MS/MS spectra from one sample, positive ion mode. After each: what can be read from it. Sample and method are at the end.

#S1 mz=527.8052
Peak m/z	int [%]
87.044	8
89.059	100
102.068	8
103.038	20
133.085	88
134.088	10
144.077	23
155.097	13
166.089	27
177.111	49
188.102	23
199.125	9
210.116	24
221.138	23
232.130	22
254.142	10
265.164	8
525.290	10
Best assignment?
Fragments with one fitting formula: 103.038 C4H7O3+, 89.059 C4H9O2+, 87.044 C4H7O2+. Possible markers: 89.059 (polyethylene glycol unit). Eluted at 219 s.

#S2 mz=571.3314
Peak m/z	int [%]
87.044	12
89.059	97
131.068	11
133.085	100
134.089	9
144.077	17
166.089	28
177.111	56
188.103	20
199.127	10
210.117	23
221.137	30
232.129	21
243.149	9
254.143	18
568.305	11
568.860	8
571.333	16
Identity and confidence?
Fragments with one fitting formula: 89.059 C4H9O2+, 87.044 C4H7O2+. Possible markers: 89.059 (polyethylene glycol unit). Eluted at 222 s.

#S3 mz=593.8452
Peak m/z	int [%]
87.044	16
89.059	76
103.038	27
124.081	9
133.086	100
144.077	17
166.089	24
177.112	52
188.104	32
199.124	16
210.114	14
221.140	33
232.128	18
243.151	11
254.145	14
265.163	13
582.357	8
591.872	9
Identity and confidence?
Fragments with one fitting formula: 133.086 C6H13O3+, 103.038 C4H7O3+, 89.059 C4H9O2+, 87.044 C4H7O2+. Possible markers: 133.086 (polyethylene glycol unit), 89.059 (polyethylene glycol unit). Eluted at 225 s.

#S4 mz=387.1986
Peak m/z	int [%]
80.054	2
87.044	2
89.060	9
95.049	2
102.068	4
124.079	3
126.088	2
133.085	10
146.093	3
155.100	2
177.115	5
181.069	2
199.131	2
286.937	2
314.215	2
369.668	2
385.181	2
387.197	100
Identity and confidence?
Tentative composition C17H32NaO8+. Another ion of the same compound would help confirm this. Eluted at 226 s.

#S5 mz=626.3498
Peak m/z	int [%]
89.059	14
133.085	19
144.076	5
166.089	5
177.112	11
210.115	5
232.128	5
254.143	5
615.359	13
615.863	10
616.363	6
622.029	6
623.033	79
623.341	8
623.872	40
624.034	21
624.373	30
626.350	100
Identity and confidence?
Fragments with one fitting formula: 144.076 C5H10N3O2+, 89.059 C4H9O2+. Possible markers: 89.059 (polyethylene glycol unit). Eluted at 226 s.

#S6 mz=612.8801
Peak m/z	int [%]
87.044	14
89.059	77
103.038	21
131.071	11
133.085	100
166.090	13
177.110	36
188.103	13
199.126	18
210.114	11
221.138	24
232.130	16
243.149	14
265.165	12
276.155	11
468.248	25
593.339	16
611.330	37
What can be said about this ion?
Fragments with one fitting formula: 103.038 C4H7O3+, 89.059 C4H9O2+, 87.044 C4H7O2+. Possible markers: 89.059 (polyethylene glycol unit). Eluted at 227 s.

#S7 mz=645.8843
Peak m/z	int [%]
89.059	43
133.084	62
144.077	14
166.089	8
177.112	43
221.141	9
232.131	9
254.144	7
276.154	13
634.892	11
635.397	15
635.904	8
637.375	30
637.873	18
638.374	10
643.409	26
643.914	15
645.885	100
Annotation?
Fragments with one fitting formula: 89.059 C4H9O2+. Possible markers: 89.059 (polyethylene glycol unit). Eluted at 228 s.

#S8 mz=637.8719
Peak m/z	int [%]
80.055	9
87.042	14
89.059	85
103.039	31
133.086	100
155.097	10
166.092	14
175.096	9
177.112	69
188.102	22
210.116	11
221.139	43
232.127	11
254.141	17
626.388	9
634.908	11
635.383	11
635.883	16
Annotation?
Fragments with one fitting formula: 133.086 C6H13O3+, 103.039 C4H7O3+, 89.059 C4H9O2+. Possible markers: 133.086 (polyethylene glycol unit), 89.059 (polyethylene glycol unit). Eluted at 229 s.

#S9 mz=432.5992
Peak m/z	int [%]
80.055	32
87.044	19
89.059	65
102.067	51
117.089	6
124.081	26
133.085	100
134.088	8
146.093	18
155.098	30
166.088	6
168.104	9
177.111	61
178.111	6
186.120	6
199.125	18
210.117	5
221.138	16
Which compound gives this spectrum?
Fragments with one fitting formula: 89.059 C4H9O2+, 87.044 C4H7O2+. Possible markers: 89.059 (polyethylene glycol unit). Eluted at 230 s.

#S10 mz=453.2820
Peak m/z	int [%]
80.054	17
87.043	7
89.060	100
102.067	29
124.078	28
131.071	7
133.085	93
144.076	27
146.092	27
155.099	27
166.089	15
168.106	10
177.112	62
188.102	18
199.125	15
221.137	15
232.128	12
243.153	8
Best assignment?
Fragments with one fitting formula: 144.076 C5H10N3O2+, 89.060 C4H9O2+, 87.043 C4H7O2+. Possible markers: 89.060 (polyethylene glycol unit). Eluted at 232 s.

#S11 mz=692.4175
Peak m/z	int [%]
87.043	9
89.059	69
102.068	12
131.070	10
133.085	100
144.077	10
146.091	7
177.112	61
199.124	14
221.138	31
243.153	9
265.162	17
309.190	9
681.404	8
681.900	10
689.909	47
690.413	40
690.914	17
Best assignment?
Tentative composition C34H62NO13+. A better scan would help confirm this. Eluted at 232 s.
Annotated peaks: 87.043: C4H7O2+ | 89.059: C4H9O2+ | 131.070: C6H11O3+ | 133.085: C6H13O3+ | 221.138: C10H21O5+ | 265.162: C12H25O6+ | 309.190: C14H29O7+

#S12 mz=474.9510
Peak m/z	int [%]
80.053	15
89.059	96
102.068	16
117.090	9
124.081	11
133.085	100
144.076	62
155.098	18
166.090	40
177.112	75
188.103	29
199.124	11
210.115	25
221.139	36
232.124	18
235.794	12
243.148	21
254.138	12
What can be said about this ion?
Fragments with one fitting formula: 144.076 C5H10N3O2+, 89.059 C4H9O2+. Possible markers: 89.059 (polyethylene glycol unit). Eluted at 233 s.

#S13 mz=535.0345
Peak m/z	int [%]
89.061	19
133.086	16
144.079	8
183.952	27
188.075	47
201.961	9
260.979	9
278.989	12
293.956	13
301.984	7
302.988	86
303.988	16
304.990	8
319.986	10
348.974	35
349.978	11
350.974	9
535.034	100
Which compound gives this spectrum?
Ranked ion formulas (unconfirmed): C14H21N2O16P2+ (91% of fragment height). Fragments with one fitting formula: 144.079 C10H10N+, 133.086 C6H13O3+. Possible markers: 133.086 (polyethylene glycol unit). Eluted at 235 s.

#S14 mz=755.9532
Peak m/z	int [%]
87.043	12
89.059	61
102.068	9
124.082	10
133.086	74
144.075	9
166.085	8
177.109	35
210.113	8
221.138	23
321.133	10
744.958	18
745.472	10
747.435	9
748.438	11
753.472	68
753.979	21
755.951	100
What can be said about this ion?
Fragments with one fitting formula: 144.075 C5H10N3O2+, 133.086 C6H13O3+, 89.059 C4H9O2+, 87.043 C4H7O2+. Possible markers: 133.086 (polyethylene glycol unit), 89.059 (polyethylene glycol unit). Eluted at 236 s.

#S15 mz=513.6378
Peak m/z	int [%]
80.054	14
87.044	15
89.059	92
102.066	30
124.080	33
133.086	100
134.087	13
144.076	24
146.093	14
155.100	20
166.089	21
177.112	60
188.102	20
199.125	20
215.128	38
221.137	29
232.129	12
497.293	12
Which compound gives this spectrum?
Fragments with one fitting formula: 133.086 C6H13O3+, 89.059 C4H9O2+, 87.044 C4H7O2+. Possible markers: 133.086 (polyethylene glycol unit), 89.059 (polyethylene glycol unit). Eluted at 237 s.

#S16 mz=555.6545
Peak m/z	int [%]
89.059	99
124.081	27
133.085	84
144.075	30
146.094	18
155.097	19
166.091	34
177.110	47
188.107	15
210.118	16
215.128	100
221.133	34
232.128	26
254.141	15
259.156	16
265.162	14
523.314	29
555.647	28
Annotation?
Fragments with one fitting formula: 89.059 C4H9O2+. Possible markers: 89.059 (polyethylene glycol unit). Eluted at 240 s.

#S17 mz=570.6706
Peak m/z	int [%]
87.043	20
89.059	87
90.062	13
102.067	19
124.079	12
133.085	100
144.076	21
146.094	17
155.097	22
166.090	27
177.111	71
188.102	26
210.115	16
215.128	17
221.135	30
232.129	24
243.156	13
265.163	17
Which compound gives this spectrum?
Fragments with one fitting formula: 144.076 C5H10N3O2+, 89.059 C4H9O2+, 87.043 C4H7O2+. Possible markers: 89.059 (polyethylene glycol unit). Eluted at 242 s.

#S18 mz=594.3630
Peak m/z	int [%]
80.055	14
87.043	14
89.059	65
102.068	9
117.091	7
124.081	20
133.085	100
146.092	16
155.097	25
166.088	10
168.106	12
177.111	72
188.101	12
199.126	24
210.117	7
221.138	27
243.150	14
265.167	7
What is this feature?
Fragments with one fitting formula: 117.091 C6H13O2+, 89.059 C4H9O2+, 87.043 C4H7O2+. Possible markers: 89.059 (polyethylene glycol unit). Eluted at 244 s.

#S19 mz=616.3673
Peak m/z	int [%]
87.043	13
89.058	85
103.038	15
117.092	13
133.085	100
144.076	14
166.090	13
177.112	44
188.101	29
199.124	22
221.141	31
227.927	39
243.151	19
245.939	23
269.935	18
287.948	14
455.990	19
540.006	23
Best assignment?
Tentative composition C26H54N3O13+. A better scan would help confirm this. Eluted at 246 s.

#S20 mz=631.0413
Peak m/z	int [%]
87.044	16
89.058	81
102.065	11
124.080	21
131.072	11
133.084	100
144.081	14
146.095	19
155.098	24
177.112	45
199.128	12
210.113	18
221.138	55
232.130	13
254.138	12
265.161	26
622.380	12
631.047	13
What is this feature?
Fragments with one fitting formula: 146.095 C10H12N+, 144.081 C10H10N+, 87.044 C4H7O2+. Eluted at 247 s.

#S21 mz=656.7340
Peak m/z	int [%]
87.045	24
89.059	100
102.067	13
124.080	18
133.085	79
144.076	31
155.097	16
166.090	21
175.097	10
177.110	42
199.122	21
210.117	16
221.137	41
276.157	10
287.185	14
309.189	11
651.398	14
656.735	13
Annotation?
Fragments with one fitting formula: 144.076 C5H10N3O2+, 133.085 C6H13O3+, 89.059 C4H9O2+, 87.045 C4H7O2+. Possible markers: 133.085 (polyethylene glycol unit), 89.059 (polyethylene glycol unit). Eluted at 248 s.

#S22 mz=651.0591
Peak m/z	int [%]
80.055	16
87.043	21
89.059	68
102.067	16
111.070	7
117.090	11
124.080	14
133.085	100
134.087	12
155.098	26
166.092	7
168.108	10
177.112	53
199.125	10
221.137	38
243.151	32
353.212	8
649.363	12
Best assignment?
Fragments with one fitting formula: 133.085 C6H13O3+, 89.059 C4H9O2+, 87.043 C4H7O2+. Possible markers: 133.085 (polyethylene glycol unit), 89.059 (polyethylene glycol unit). Eluted at 248 s.

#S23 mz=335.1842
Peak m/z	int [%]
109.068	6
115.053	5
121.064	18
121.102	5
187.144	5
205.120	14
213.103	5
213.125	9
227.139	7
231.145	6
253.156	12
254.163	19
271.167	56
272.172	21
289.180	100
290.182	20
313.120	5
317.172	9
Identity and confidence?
Ion C19H27O5+, likely [M+H]+ of C19H26O5; structure open. Eluted at 249 s.
Annotated peaks: 115.053: C9H7+ | 121.064: C8H9O+ | 205.120: C13H17O2+ (C6H10O3 lost) | 253.156: C18H21O+ (CH6O4 lost) | 271.167: C18H23O2+ (CH2O2 + H2O lost) | 289.180: C18H25O3+ (CH2O2 lost) | 317.172: C19H25O4+ (H2O lost)

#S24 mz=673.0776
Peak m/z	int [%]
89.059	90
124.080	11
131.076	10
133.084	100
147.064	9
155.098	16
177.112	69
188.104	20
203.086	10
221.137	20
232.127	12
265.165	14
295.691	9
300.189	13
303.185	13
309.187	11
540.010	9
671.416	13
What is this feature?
Fragments with one fitting formula: 89.059 C4H9O2+. Possible markers: 89.059 (polyethylene glycol unit). Eluted at 249 s.

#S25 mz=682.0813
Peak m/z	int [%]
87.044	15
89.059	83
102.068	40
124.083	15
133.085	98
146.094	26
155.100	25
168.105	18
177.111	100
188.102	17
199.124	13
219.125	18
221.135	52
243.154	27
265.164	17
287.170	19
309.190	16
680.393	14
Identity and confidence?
Fragments with one fitting formula: 89.059 C4H9O2+, 87.044 C4H7O2+. Possible markers: 89.059 (polyethylene glycol unit). Eluted at 250 s.

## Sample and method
Organism or sample type: Homo sapiens
Acquired on: maXis impact HD
Preparation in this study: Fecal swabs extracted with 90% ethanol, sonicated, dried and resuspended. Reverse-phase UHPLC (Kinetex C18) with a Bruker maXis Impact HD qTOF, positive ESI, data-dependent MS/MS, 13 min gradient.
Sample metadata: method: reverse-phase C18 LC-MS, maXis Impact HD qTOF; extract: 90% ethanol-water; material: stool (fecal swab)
Data set: American Gut Phase 1 - Metabolomics
